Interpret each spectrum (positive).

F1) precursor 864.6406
strong (>30%): 522.5251 [C34H68NO2+] 523.5280 540.5351 [C34H70NO3+] 541.5395
medium (5-30%): 256.2664 [C16H34NO+] 264.2705 [C18H34N+] 266.2858 [C18H36N+] 284.2958 [C18H38NO+] 285.2994 302.3063 [C18H40NO2+] 504.5141 [C34H66NO+] 524.5297 542.5404
weak (<5%): 184.0726 257.2657 520.5097 [C34H66NO2+]
Call: Tentatively the lipid Hex2Cer 34:0;O2 (C46H89NO13, [M+H]+). Elutes at 9.6 min.

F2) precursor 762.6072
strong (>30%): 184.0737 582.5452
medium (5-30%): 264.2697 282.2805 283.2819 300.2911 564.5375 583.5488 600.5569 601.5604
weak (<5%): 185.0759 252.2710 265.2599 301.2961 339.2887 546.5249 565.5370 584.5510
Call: Losses from the precursor: C6H10O5 to 600.5569, C6H12O6 to 582.5452. No formula scored well. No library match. Elutes at 9.9 min.

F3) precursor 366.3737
strong (>30%): 69.0704 [C5H9+] 83.0863 [C6H11+] 95.0868 [C7H11+] 97.0658 [C6H9O+] 97.1018 [C7H13+] 100.0766 [C5H10NO+] 107.0851 [C8H11+] 109.1020 [C8H13+] 111.0817 [C7H11O+] 111.1181 [C8H15+] 114.0918 [C6H12NO+] 121.1026 [C9H13+] 125.0958 [C8H13O+] 135.1177 [C10H15+] 149.1330 [C11H17+] 331.3355 [C24H43+ (H2O + NH3 lost)] 349.3448 366.3744 [precursor]
medium (5-30%): 71.0867 [C5H11+] 81.0711 [C6H9+] 85.1011 [C6H13+] 86.0610 [C4H8NO+] 93.0722 108.0907 123.1201 128.1075 [C7H14NO+] 136.1212 142.1220 153.1271 [C10H17O+] 156.1378 [C9H18NO+] 163.1491 [C12H19+] 170.1543 [C10H20NO+ (C14H28 lost)] 177.1639 [C13H21+ (C11H27NO lost)] 191.1803 [C14H23+ (C10H25NO lost)] 195.1759 [C13H23O+ (C11H25N lost)] 324.3646 [C22H46N+ (C2H2O lost)]
Call: Tentatively the lipid FA 24:1 amide (C24H47NO, [M+H]+). Elutes at 9.8 min.

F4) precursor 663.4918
strong (>30%): 663.4913 [precursor]
medium (5-30%): 421.2689 [C21H38N2NaO5+] 576.4600 [C33H63NNaO5+ (C3H5NO2 lost)] 645.4796 [C36H66N2NaO6+ (H2O lost)]
weak (<5%): 128.0331 [C3H7NNaO3+] 140.9055 184.0721 311.3015 334.2345 [C18H33NNaO3+] 403.2575 [C21H36N2NaO4+] 404.2615 422.2747 423.2793 435.2850 [C22H40N2NaO5+] 558.4490 [C33H61NNaO4+ (C3H7NO3 lost)] 559.4518 [C34H59N2O4+ (C2H9NaO3 lost)] 577.4619 578.4705 [C34H62N2O5+•] 594.5068 595.5074 601.4955 [C35H66N2NaO4+ (CH2O3 lost)] 646.4823 661.4563 661.5438
Call: Tentatively Topostin D (D640), CCCCCCCCCCCCCC(CC(=O)NCC(=O)NC(CO)C(=O)O)OC(=O)CCCCCCCCCCCC(C)C or a related isomer (C36H68N2O7, [M+Na]+). Class: Carboxylic acids and derivatives. Elutes at 10.0 min.
Possible structures for C36H68N2O7 [M+Na]+ (probability): CC(C)CCCCCCCCCCCC(=O)OC(CCCCCCCCCCC(C)C)CC(=O)NCC(=O)NC(CO)C(=O)O 0.30; CC(C)CCCCCCCCCCCC(CC(=O)NCC(=O)NC(CO)C(=O)O)OC(=O)CCCCCCCCCCC(C)C (in silico) 0.07; Topostin D (D640), CCCCCCCCCCCCCC(CC(=O)NCC(=O)NC(CO)C(=O)O)OC(=O)CCCCCCCCCCCC(C)C 0.05; NAGlySer 15:0/16:0, CCCCCCCCCCCCCCC(=O)OC(CCCCCCCC)CCCCCCC(=O)NCC(=O)NC(CO)C(=O)O 0.05; none of these 0.53

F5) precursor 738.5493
strong (>30%): 738.5486 [precursor]
weak (<5%): 184.0744 [C5H15NO4P+] 484.3283 558.4860
Call: Ion C42H77NO7P+, likely [M+H]+ of C42H76NO7P; structure open. Class: Glycerophospholipids. A better scan would help confirm this. Elutes at 9.6 min.

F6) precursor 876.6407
strong (>30%): 264.2693 [C18H34N+] 534.5255 [C35H68NO2+] 535.5281
medium (5-30%): 184.0740 252.2679 265.2725 278.2849 [C19H36N+] 282.2796 [C18H36NO+] 516.5139 [C35H66NO+] 517.5164 573.4877 574.4918 858.6340 [C47H88NO12+ (H2O lost)] 859.6343
weak (<5%): 250.2536 266.2784 270.2815 283.2826 504.5141 [C34H66NO+] 518.5307 536.5269 689.6468 [C45H85O4+ (C2H5NO9 lost)] 696.5761
Call: Tentatively the lipid Hex2Cer 35:1;O2 (C47H89NO13, [M+H]+). Elutes at 9.7 min.

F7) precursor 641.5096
strong (>30%): 145.0608 [C5H9N2O3+] 237.2209 [C16H29O+] 266.2500 [C17H32NO+] 294.2410 381.2777 [C21H37N2O4+]
medium (5-30%): 106.0498 [C3H8NO3+] 135.1166 [C10H15+] 146.0645 163.0724 [C5H11N2O4+] 219.2090 [C11H27N2O2+] 238.2265 267.2522 280.2609 282.2411 283.2642 [C18H35O2+] 284.2646 295.2449 311.2927 312.2542 [C18H34NO3+] 382.2801 395.2878 399.2844 [C21H39N2O5+] 400.2922 623.4954 639.4008
weak (<5%): 111.1184 [C8H15+] 181.0825 239.2240 308.2563 313.2586 330.2674 587.5229 638.3873 639.3419
Call: Ion C36H69N2O7+, likely [M+H]+ of C36H68N2O7; structure open. Class: Carboxylic acids and derivatives. Elutes at 10.0 min.
Possible structures for C36H68N2O7 [M+H]+ (probability): Topostin D (D640), CCCCCCCCCCCCCC(CC(=O)NCC(=O)NC(CO)C(=O)O)OC(=O)CCCCCCCCCCCC(C)C 0.21; CC(C)CCCCCCCCCCCC(=O)OC(CCCCCCCCCCC(C)C)CC(=O)NCC(=O)NC(CO)C(=O)O 0.20; NAGlySer 15:0/16:0, CCCCCCCCCCCCCCC(=O)OC(CCCCCCCC)CCCCCCC(=O)NCC(=O)NC(CO)C(=O)O 0.13; none of these 0.46

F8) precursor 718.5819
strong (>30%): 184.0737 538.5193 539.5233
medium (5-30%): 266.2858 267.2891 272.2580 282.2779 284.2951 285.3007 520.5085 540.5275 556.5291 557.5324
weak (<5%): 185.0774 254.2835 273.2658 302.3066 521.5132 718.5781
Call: Losses from the precursor: C6H10O5 to 556.5291, C6H12O6 to 538.5193. No formula scored well. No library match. Elutes at 9.9 min.

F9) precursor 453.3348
strong (>30%): 187.0375 [C9H8NaO3+]
medium (5-30%): 188.0403 453.3340 [precursor]
weak (<5%): 80.9489 184.8894 189.0394 205.0494 270.3177 451.2291
Call: Ion formula probably C28H46NaO3+. Elutes at 10.0 min.
Possible structures for C28H46O3 [M+Na]+ (probability): Cc1c(O)cc2c(c1C=O)OC(C)(CCCC(C)CCCC(C)CCCC(C)C)CC2 0.11; Cc1cc(O)c(C=O)c2c1OC(C)(CCCC(C)CCCC(C)CCCC(C)C)CC2 0.10; CC(=O)c1c(O)ccc2c1OC(C)(CCCC(C)CCCC(C)CCCC(C)C)CC2 0.06; CC(=O)c1cc2c(cc1O)OC(C)(CCCC(C)CCCC(C)CCCC(C)C)CC2 0.04; none of these 0.69

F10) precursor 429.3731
strong (>30%): 165.0920 [C10H13O2+]
medium (5-30%): 109.1024 [C8H13+] 137.0959 [C9H13O+] 149.0961 [C10H13O+] 163.1118 [C11H15O+] 166.0965 175.1098 177.0907 [C11H13O2+] 187.1132 [C13H15O+] 191.1072 [C12H15O2+] 205.1227 [C13H17O2+] 219.1379 [C14H19O2+] 233.1539 [C15H21O2+ (C14H28 lost)] 429.3708 [precursor]
weak (<5%): 85.1018 123.0810 135.0786 139.0773 159.1154 173.1336 176.0883 177.1271 [C12H17O+] 179.1065 187.1476 189.1274 193.1278 197.0797 203.1061 203.1421 204.1116 215.1442 220.1425 234.1552 289.2189 401.3445 [C27H45O2+ (C2H4 lost)]
Call: Ion C29H49O2+, likely [M+H]+ of C29H48O2; structure open. Elutes at 9.9 min.
Possible structures for C29H48O2 [M+H]+ (probability): C=C(C)CCCC(C)CCCC(C)CCCC1(C)CCc2c(C)c(O)c(C)c(C)c2O1 0.30; C=C(C)C(CCC(C)CCCC(C)C)CCC1(C)CCc2c(C)c(O)c(C)c(C)c2O1 0.03; none of these 0.67

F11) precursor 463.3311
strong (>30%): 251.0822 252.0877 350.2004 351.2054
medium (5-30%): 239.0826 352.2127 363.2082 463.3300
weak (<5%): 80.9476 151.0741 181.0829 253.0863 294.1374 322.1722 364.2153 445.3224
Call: Candidate ion formulas, none certain: C28H44N2NaO2+ (score 0.12, explains 81%). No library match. Elutes at 10.2 min.

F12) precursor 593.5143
strong (>30%): 313.2747 [C19H37O3+] 337.2747 [C21H37O3+] 575.5020 [C37H67O4+ (H2O lost)]
medium (5-30%): 81.0699 [C6H9+] 83.0872 85.1028 95.0855 [C7H11+] 107.0866 [C8H11+] 109.1012 [C8H13+] 123.1176 [C9H15+] 149.1324 [C11H17+] 161.1348 239.2373 [C16H31O+] 245.2303 257.2482 [C16H33O2+] 263.2385 [C18H31O+] 314.2776 338.2773 576.5051 590.5551
weak (<5%): 97.1039 119.0867 121.1016 127.1101 137.1305 163.1453 175.1468 193.0865 221.2297 275.2579 310.3104 312.2724 315.2813 536.3358 577.5124 591.4475
Call: Ion formula probably C37H69O5+. Elutes at 9.9 min.

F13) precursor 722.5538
strong (>30%): 538.5201 [C34H68NO3+ (C6H9NaO5 lost)] 539.5232 [C38H67O+ (C2H10NNaO7 lost)] 722.5538 [precursor]
medium (5-30%): 184.0737 266.2844 [C18H36N+] 267.2889 272.2601 [C16H34NO2+] 273.2636 284.2957 [C18H38NO+] 285.2988 361.2759 [C23H37O3+] 521.5150 540.5260 556.5303 [C34H70NO4+ (C6H7NaO4 lost)] 557.5320 558.5396
weak (<5%): 302.3071 303.3103 364.2639 520.5096 541.5271
Call: Tentatively the lipid HexCer 34:1;O2 (C40H77NO8, [M+Na]+). Another ion of the same compound would help confirm this. Elutes at 9.8 min.

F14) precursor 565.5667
strong (>30%): 282.2799 [C18H36NO+] 310.3109 [C20H40NO+]
medium (5-30%): 281.2948 [C18H37N2+] 283.2830 299.3058 [C18H39N2O+] 309.3274 [C20H41N2+] 311.3142 327.3369 [C20H43N2O+] 328.3415 565.5657 [precursor]
weak (<5%): 300.3086 312.3201
Call: Likely N-[2-(hexadecanoylamino)ethyl]octadecanamide, CCCCCCCCCCCCCCCCCC(=O)NCCNC(=O)CCCCCCCCCCCCCCC or a close isomer (C36H72N2O2, [M+H]+). Class: Fatty Acyls. Elutes at 9.8 min.
Possible structures for C36H72N2O2 [M+H]+ (probability): N-[2-(hexadecanoylamino)ethyl]octadecanamide, CCCCCCCCCCCCCCCCCC(=O)NCCNC(=O)CCCCCCCCCCCCCCC 0.73; none of these 0.27

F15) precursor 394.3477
strong (>30%): 394.3477 [precursor]
medium (5-30%): 90.9771 134.0962 [C9H12N+] 322.2535 [C23H32N+ (C5H12 lost)] 323.2610 [C23H33N+•]
weak (<5%): 181.0853 184.8904 379.3206
Call: [M+H]+ of C28H43N; best candidate, uncertain: DODPA, CC(C)(C)CC(C)(C)c1ccc(Nc2ccc(C(C)(C)CC(C)(C)C)cc2)cc1. Elutes at 9.8 min.
Possible structures for C28H43N [M+H]+ (probability): DODPA, CC(C)(C)CC(C)(C)c1ccc(Nc2ccc(C(C)(C)CC(C)(C)C)cc2)cc1 0.58; CCCCCC(C)(C)c1ccc(Nc2ccc(C(C)(C)CCCCC)cc2)cc1 0.19; CCCC(C)C(C)(C)c1ccc(Nc2ccc(C(C)(C)C(C)CCC)cc2)cc1 0.03; CCC(C)(C)C(C)(C)c1ccc(Nc2ccc(C(C)(C)C(C)(C)CC)cc2)cc1 0.03; none of these 0.17

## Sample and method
Source: Homo sapiens
MS platform: maXis
Sample: extract: methanol; time: time point 4; material: saliva
Data set: SEED - Saliva Metabolomics
MassIVE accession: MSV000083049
